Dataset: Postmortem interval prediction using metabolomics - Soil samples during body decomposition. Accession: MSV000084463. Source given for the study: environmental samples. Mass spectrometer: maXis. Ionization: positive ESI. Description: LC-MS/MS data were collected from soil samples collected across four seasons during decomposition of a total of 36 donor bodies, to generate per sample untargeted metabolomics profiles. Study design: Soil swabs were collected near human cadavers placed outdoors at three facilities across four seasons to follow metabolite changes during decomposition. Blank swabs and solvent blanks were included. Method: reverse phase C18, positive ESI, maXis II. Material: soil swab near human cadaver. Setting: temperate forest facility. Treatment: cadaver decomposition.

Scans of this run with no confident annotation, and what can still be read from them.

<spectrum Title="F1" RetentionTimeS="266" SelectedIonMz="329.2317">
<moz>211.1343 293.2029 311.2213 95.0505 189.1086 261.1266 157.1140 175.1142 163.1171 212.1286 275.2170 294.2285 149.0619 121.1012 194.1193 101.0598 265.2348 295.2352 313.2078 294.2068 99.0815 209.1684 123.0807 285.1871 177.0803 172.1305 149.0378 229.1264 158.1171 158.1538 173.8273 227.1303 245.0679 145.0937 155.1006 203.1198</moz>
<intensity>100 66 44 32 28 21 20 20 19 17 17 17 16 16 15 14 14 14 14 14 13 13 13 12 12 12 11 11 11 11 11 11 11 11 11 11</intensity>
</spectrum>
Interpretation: Best ion formula, uncertain: C18H33O5+. Much of the strong signal is not assigned to this ion.

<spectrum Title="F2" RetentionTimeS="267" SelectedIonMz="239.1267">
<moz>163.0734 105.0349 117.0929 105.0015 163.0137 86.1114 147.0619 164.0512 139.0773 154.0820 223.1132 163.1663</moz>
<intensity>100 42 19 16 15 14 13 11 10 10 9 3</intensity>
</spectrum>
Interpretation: C13H19O4+; most likely C13H18O4 as [M+H]+. No structure assigned. Likely class: Benzene and substituted derivatives. A better scan would help confirm this. (p = 0.84).
Ranked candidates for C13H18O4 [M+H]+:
  1-(2-hydroxypropoxy)propan-2-yl benzoate, CC(O)COCC(C)OC(=O)c1ccccc1 (0.29)
  1-(1-hydroxypropan-2-yloxy)propan-2-yl benzoate, CC(CO)OCC(C)OC(=O)c1ccccc1 (0.06)
  not listed (0.65)
Peaks:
  105.0349: C7H5O+
  163.0734: C10H11O2+ (C3H8O2 lost)

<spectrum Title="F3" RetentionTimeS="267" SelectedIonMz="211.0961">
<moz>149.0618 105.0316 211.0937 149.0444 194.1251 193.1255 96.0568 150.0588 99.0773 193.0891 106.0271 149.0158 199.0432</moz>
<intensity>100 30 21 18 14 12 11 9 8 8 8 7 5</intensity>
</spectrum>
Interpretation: The ion is C11H15O4+. A better scan would help confirm this. Much of the strong signal is not assigned to this ion.

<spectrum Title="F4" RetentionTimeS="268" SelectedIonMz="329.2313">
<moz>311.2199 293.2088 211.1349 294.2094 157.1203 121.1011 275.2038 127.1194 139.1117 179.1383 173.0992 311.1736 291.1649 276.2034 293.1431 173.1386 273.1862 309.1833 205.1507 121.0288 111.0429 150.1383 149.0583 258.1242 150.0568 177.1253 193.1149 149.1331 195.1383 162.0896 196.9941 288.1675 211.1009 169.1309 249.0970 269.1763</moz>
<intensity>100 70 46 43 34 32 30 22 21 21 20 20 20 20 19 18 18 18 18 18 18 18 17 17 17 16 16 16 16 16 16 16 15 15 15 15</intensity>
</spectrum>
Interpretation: Best ion formula, uncertain: C18H33O5+.

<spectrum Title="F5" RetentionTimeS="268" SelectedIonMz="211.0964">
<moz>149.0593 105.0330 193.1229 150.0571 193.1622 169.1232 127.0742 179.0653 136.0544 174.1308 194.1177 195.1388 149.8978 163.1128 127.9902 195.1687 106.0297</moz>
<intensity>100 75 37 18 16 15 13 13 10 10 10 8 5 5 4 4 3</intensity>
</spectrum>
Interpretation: [M+H]+ of C11H14O4, probably 2-(2-Hydroxyethoxy)ethyl benzoate, O=C(OCCOCCO)c1ccccc1. Likely class: Benzene and substituted derivatives. A better scan would help confirm this. (p = 0.77).
Ranked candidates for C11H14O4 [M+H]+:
  2-(2-Hydroxyethoxy)ethyl benzoate, O=C(OCCOCCO)c1ccccc1 (0.77)
  not listed (0.23)
Peaks:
  105.0330: C7H5O+ benzoyl
  127.0742: C7H11O2+ (C4H4O2 lost)
  149.0593: C9H9O2+ (C2H6O2 lost)

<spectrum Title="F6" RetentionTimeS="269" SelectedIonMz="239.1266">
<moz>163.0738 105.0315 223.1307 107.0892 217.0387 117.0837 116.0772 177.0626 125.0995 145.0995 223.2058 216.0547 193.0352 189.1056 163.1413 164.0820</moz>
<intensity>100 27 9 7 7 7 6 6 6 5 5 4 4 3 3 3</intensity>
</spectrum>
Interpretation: C13H19O4+; most likely C13H18O4 as [M+H]+. No structure assigned. A better scan would help confirm this. (p = 0.93).
Ranked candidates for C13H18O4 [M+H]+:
  1-(2-hydroxypropoxy)propan-2-yl benzoate, CC(O)COCC(C)OC(=O)c1ccccc1 (0.17)
  1-(1-hydroxypropan-2-yloxy)propan-2-yl benzoate, CC(CO)OCC(C)OC(=O)c1ccccc1 (0.08)
  2-(2-hydroxypropoxy)propyl benzoate, CC(O)COC(C)COC(=O)c1ccccc1 (0.08)
  3-(3-hydroxypropoxy)propyl benzoate, O=C(OCCCOCCCO)c1ccccc1 (0.05)
  2-(1-hydroxypropan-2-yloxy)propyl benzoate, CC(CO)OC(C)COC(=O)c1ccccc1 (0.04)
  not listed (0.58)
Peaks:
  145.0995: C11H13+ (C2H6O4 lost)
  163.0738: C10H11O2+ (C3H8O2 lost)

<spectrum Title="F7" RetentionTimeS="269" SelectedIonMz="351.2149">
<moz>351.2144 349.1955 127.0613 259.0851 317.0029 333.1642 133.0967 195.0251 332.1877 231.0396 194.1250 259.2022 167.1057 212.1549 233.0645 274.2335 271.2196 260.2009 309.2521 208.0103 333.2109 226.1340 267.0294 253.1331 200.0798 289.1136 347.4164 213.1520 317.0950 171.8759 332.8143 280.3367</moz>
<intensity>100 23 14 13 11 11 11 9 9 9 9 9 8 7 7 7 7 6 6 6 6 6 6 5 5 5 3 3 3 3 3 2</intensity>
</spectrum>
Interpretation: Best ion formula, uncertain: C18H32NaO5+. This ion alone may not settle the call.

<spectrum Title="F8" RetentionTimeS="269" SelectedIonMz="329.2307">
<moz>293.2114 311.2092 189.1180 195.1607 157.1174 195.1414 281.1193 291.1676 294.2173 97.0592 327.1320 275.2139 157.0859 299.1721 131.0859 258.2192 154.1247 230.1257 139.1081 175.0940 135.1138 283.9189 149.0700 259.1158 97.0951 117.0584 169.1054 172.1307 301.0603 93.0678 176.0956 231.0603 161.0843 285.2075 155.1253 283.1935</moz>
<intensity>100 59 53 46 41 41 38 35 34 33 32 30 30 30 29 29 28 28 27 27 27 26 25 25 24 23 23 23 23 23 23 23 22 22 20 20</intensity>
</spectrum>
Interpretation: Best ion formula, uncertain: C18H33O5+. Much of the strong signal is not assigned to this ion.

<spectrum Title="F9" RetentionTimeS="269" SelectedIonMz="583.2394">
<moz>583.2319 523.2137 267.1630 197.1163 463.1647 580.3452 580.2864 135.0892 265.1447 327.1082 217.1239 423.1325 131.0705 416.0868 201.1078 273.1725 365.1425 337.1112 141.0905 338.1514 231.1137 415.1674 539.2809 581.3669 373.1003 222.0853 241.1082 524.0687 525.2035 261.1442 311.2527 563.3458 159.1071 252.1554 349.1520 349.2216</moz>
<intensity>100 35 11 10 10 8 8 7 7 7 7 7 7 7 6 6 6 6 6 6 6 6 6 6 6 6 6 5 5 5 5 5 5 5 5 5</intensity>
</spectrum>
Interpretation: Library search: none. Ranked ion formulas (unconfirmed): C26H39N4O9S+ (86% of fragment height).

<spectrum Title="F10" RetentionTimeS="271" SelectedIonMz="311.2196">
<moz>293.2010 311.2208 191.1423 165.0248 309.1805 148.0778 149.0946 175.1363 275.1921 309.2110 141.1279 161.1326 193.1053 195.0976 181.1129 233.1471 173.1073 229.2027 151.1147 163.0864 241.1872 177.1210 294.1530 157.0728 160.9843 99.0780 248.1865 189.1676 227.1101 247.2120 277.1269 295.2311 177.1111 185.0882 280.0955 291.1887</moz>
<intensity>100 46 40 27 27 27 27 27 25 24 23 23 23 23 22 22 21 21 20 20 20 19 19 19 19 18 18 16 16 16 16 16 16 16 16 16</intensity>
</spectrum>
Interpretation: Best ion formula, uncertain: C18H31O4+. A better scan would help confirm this. Much of the strong signal is not assigned to this ion.

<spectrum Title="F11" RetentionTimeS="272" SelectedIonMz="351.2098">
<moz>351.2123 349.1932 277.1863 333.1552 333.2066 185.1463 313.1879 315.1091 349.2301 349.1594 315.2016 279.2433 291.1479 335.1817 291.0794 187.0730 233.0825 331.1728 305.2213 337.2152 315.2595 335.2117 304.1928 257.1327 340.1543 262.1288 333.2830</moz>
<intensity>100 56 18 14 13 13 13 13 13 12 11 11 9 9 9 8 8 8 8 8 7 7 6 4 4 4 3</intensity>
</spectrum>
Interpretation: Best ion formula, uncertain: C18H32NaO5+. This ion alone may not settle the call. Much of the strong signal is not assigned to this ion.

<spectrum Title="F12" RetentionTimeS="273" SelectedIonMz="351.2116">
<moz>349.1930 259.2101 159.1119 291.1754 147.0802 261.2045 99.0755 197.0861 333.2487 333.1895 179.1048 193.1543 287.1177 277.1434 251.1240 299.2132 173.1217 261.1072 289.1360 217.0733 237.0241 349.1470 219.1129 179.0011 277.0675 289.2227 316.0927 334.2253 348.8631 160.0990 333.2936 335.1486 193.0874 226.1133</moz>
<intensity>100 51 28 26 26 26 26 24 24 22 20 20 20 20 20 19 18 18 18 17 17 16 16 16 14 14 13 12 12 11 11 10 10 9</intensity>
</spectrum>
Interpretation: Best ion formula, uncertain: C18H32NaO5+. This ion alone may not settle the call.

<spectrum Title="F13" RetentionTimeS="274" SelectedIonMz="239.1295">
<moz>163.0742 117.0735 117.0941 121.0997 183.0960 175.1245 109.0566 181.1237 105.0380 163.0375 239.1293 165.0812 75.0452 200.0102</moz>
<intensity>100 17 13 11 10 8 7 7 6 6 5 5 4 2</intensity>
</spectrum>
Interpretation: C13H19O4+; most likely C13H18O4 as [M+H]+. No structure assigned. Likely class: Benzene and substituted derivatives. A better scan would help confirm this. (p = 0.90).
Ranked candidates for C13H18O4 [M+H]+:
  1-(2-hydroxypropoxy)propan-2-yl benzoate, CC(O)COCC(C)OC(=O)c1ccccc1 (0.30)
  3-(3-hydroxypropoxy)propyl benzoate, O=C(OCCCOCCCO)c1ccccc1 (0.11)
  2-(2-hydroxypropoxy)propyl benzoate, CC(O)COC(C)COC(=O)c1ccccc1 (0.05)
  1-(1-hydroxypropan-2-yloxy)propan-2-yl benzoate, CC(CO)OCC(C)OC(=O)c1ccccc1 (0.05)
  2-(1-hydroxypropan-2-yloxy)propyl benzoate, CC(CO)OC(C)COC(=O)c1ccccc1 (0.03)
  not listed (0.46)
Peaks:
  75.0452: C3H7O2+
  121.0997: C9H13+
  163.0742: C10H11O2+ (C3H8O2 lost)
  181.1237: C11H17O2+ (C2H2O2 lost)
  239.1293: C13H19O4+ (precursor)

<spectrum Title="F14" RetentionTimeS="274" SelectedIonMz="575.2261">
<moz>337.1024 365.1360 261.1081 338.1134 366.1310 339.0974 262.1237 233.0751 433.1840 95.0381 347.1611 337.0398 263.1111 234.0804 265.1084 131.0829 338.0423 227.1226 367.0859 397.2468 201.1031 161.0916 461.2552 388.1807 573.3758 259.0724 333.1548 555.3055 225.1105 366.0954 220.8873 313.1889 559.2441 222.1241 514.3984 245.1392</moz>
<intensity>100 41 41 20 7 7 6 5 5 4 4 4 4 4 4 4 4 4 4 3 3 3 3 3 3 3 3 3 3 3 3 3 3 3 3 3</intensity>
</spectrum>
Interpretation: C31H36NaO9+; most likely C31H36O9 as [M+Na]+. No structure assigned. A better scan would help confirm this. (p = 0.73).
Peaks:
  261.1081: C13H18NaO4+
  337.1024: C18H18NaO5+
  339.0974: C21H16NaO3+

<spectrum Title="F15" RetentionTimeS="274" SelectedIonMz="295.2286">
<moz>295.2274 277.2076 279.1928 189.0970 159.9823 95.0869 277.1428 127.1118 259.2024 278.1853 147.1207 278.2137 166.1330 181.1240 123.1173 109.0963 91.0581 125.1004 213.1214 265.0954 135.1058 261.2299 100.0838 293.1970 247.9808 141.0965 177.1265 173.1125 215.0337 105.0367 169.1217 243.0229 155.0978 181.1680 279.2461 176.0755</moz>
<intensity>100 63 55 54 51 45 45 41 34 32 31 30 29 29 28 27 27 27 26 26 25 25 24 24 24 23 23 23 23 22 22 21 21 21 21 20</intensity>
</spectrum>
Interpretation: Best ion formula, uncertain: C18H31O3+. A better scan would help confirm this. Much of the strong signal is not assigned to this ion.

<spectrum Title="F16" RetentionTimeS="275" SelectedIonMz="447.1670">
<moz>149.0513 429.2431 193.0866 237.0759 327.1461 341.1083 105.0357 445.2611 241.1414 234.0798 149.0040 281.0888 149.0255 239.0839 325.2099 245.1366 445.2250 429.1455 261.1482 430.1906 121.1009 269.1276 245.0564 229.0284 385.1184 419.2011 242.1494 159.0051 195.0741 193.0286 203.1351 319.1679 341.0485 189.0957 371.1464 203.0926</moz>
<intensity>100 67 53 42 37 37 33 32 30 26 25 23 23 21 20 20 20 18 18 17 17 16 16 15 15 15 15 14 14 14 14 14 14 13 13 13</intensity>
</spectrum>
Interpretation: The ion is C23H27O9+. A better scan would help confirm this. Much of the strong signal is not assigned to this ion.
